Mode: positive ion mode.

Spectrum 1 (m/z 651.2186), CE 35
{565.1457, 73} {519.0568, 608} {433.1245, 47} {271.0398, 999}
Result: Ranked ion formulas (unconfirmed): C33H35N2O12+ 0.17. The spectrum may be mixed. Retention time: 48.2 min.

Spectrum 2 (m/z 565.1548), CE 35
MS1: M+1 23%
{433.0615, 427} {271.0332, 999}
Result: Best ion formula, uncertain: C26H29O14+. A better scan would help confirm this. Some main peaks are unassigned, so the spectrum may be mixed. Retention time: 47.3 min.

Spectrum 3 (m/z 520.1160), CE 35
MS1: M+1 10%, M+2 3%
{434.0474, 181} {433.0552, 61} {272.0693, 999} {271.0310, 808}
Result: Ranked ion formulas (unconfirmed): C27H23FN3O3S2+ 0.35. Retention time: 50.9 min.

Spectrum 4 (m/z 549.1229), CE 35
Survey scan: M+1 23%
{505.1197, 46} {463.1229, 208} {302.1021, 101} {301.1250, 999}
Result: Ranked ion formulas (unconfirmed): C19H26N4O13P+ 0.11. Losses from the precursor: C3H2O3 to 463.1229. Retention time: 51.0 min.

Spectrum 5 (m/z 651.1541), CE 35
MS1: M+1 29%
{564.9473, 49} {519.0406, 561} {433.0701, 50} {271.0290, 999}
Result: Ranked ion formulas (unconfirmed): C37H26F3N2O4S+ 0.21; C40H25F2N2O3S+ 0.20. Retention time: 48.4 min.

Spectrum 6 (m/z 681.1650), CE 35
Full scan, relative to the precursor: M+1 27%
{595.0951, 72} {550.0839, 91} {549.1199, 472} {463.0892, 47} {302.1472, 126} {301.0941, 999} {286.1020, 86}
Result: Best ion formula, uncertain: C30H33O18+. A better scan would help confirm this. Retention time: 48.8 min.

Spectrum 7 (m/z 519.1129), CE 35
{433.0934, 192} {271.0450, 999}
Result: Best ion formula, uncertain: C24H23O13+. A better scan would help confirm this. (p = 0.72) The spectrum may be mixed. Retention time: 52.2 min.
Annotated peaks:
  271.0450 = C11H11O8+
Candidates, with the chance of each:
  0.05 Malonylgenistin, O=C(O)CC(=O)OCC1OC(Oc2cc(O)c3c(=O)c(-c4ccc(O)cc4)coc3c2)C(O)C(O)C1O as [M+H]+
  0.04 Pelargonidin 3-O-(6-O-malonyl-glucoside), O=C(O)CC(=O)OCC1OC(Oc2cc3c(O)cc(O)cc3[o+]c2-c2ccc(O)cc2)C(O)C(O)C1O as [M]+
  0.03 Apigenin 5-(6''-malonylglucoside), O=C(O)CC(=O)OCC1OC(Oc2cc(O)cc3oc(-c4ccc(O)cc4)cc(=O)c23)C(O)C(O)C1O as [M+H]+
  0.88 something else

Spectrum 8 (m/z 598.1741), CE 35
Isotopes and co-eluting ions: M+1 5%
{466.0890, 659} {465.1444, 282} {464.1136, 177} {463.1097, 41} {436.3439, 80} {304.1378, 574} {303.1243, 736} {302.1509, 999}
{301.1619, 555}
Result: Ranked ion formulas (unconfirmed): C30H32NO10S+ 0.47. Retention time: 47.0 min.

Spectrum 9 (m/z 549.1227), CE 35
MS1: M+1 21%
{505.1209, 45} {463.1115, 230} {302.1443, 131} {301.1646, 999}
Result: Best ion formula, uncertain: C25H25O14+. A better scan would help confirm this. Retention time: 51.5 min.

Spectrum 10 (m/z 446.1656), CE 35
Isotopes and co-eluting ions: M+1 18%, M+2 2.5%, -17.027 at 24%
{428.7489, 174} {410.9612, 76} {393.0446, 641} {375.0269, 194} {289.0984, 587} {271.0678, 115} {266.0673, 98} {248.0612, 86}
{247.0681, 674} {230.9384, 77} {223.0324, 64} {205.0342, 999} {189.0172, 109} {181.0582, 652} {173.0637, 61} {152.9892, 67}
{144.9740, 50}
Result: Ranked ion formulas (unconfirmed): C16H30N3NaO8P+ 0.53. If right, neutral C16H30N3O8P, [M+Na]+. If C16H30N3NaO8P+: fragment formulas: 266.0673 C9H14N3NaO3P+, 181.0582 C6H10N2NaO3+. Retention time: 49.2 min.

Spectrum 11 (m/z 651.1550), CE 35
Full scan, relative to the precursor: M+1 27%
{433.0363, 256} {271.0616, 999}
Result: Best ion formula, uncertain: C29H31O17+. A better scan would help confirm this. Retention time: 47.3 min.

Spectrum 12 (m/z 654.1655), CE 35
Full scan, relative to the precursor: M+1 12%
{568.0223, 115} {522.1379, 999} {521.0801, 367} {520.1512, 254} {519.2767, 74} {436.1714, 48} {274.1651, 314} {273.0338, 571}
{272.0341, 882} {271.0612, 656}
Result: Ranked ion formulas (unconfirmed): C28H32NO17+ 0.89. If C28H32NO17+: fragment formulas: 522.1379 C27H24NO10+, 274.1651 C13H24NO5+, 271.0612 C15H11O5+. Retention time: 48.1 min.

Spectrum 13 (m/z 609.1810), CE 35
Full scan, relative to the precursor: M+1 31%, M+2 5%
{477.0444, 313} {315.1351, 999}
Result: Best ion formula, uncertain: C28H33O15+. A better scan would help confirm this. Retention time: 50.3 min.

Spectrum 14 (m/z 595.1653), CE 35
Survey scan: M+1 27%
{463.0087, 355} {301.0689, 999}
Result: Composition C27H31O15+; not identified further. A better scan would help confirm this. Retention time: 47.6 min.

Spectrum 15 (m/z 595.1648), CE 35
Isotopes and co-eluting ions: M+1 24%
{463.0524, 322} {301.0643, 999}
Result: Composition C27H31O15+; not identified further. A better scan would help confirm this. (p = 0.97). Retention time: 47.0 min.
Annotated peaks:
  463.0524 = C20H15O13+

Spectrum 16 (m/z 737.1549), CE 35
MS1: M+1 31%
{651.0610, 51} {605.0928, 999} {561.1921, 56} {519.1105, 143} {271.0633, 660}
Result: Ranked ion formulas (unconfirmed): C26H34N4O19P+ 0.09. Retention time: 50.7 min.

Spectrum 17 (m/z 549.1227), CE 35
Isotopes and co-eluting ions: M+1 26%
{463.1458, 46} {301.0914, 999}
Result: Best ion formula, uncertain: C25H25O14+. A better scan would help confirm this. (p = 0.74). Retention time: 52.1 min.
Annotated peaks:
  301.0914 = C13H17O8+
Candidates, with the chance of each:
  0.11 Peonidin 3-(6''-malonyl-glucoside), COc1cc(-c2[o+]c3cc(O)cc(O)c3cc2OC2OC(COC(=O)CC(=O)O)C(O)C(O)C2O)ccc1O as [M]+
  0.04 Chrysoeriol 7-O-(6''-malonyl-glucoside), COc1cc(-c2cc(=O)c3c(O)cc(OC4OC(COC(=O)CC(=O)O)C(O)C(O)C4O)cc3o2)ccc1O as [M+H]+
  0.03 COc1c(OC2OC(COC(=O)CC(=O)O)C(O)C(O)C2O)cc2oc(-c3ccc(O)cc3)cc(=O)c2c1O as [M+H]+
  0.03 COc1c(OC2OC(COC(=O)CC(=O)O)C(O)C(O)C2O)cc2occ(-c3ccc(O)cc3)c(=O)c2c1O as [M+H]+
  0.03 Luteolin 4'-methyl ether 7-(6''-malonylglucoside), COc1ccc(-c2cc(=O)c3c(O)cc(OC4OC(COC(=O)CC(=O)O)C(O)C(O)C4O)cc3o2)cc1O as [M+H]+
  0.76 something else

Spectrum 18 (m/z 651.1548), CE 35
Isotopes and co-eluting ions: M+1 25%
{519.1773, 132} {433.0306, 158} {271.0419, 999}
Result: Best ion formula, uncertain: C29H31O17+. A better scan would help confirm this. Some main peaks are unassigned, so the spectrum may be mixed. Retention time: 47.8 min.

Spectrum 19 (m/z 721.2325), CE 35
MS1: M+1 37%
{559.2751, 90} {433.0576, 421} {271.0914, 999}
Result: Ranked ion formulas (unconfirmed): C45H35F2N2O3S+ 0.13. Retention time: 52.3 min.

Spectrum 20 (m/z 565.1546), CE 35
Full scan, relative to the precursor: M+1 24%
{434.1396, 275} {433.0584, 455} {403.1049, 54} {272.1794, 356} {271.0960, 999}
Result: Best ion formula, uncertain: C26H29O14+. A better scan would help confirm this. Retention time: 46.9 min.

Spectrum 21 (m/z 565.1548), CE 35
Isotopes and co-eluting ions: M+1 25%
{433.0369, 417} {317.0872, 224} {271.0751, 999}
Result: Best ion formula, uncertain: C26H29O14+. (p = 0.81). Retention time: 51.6 min.
Annotated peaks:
  271.0751 = C19H11O2+
  317.0872 = C13H17O9+
Candidates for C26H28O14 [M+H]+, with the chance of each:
  0.18 CC(=O)OCC1OC(OC2=CC(=O)c3c(O)c(C)c(C)c(O)c3C2=O)C(OC(C)=O)C(OC(C)=O)C1OC(C)=O
  0.04 CCOC(=O)c1cc2c(OC3OC(COC(C)=O)C(OC(C)=O)C(OC(C)=O)C3OC(C)=O)ccc(C=O)c2o1
  0.03 COC(=O)c1c(OC2OC(COC(C)=O)C(OC(C)=O)C(OC(C)=O)C2OC(C)=O)ccc2c(C)cc(=O)oc12
  0.75 something else

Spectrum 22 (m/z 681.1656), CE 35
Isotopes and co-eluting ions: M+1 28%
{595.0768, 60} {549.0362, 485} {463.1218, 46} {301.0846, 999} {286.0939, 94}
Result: Best ion formula, uncertain: C30H33O18+. A better scan would help confirm this. (p = 0.77). Retention time: 49.8 min.
Annotated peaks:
  301.0846 = C20H13O3+
  463.1218 = C22H23O11+

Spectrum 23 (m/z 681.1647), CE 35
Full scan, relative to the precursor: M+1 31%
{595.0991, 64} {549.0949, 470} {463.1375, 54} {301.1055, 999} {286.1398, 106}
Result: Best ion formula, uncertain: C30H33O18+. A better scan would help confirm this. Retention time: 49.3 min.

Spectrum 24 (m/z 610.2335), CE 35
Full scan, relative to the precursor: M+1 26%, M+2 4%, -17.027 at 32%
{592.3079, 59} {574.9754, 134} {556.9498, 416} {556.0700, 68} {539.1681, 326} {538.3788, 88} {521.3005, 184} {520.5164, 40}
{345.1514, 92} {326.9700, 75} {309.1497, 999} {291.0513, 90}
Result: Best ion formula, uncertain: C25H40NO16+. A better scan would help confirm this. Retention time: 51.5 min.

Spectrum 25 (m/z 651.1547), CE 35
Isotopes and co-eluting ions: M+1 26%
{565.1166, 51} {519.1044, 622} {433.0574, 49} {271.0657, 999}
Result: Best ion formula, uncertain: C29H31O17+. (p = 0.65). Retention time: 50.8 min.
Annotated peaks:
  271.0657 = C8H15O10+
  565.1166 = C25H25O15+ loss of C4H6O2
Candidates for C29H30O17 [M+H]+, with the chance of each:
  0.22 Malonylapiin, O=C(O)CC(=O)OCC1OC(Oc2cc(O)c3c(=O)cc(-c4ccc(O)cc4)oc3c2)C(OC2OCC(O)(CO)C2O)C(O)C1O
  0.78 something else

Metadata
Listed for the study as a whole: Petroselinum crispum, blank sample
Instrument: LTQ-FT (Thermo Fisher Scientific)
Run details: treatment: greenhouse grown; cultivar: Paramount; tissue: shoot; organism: Petroselinum crispum
Study: LC-MS analysis of parsley
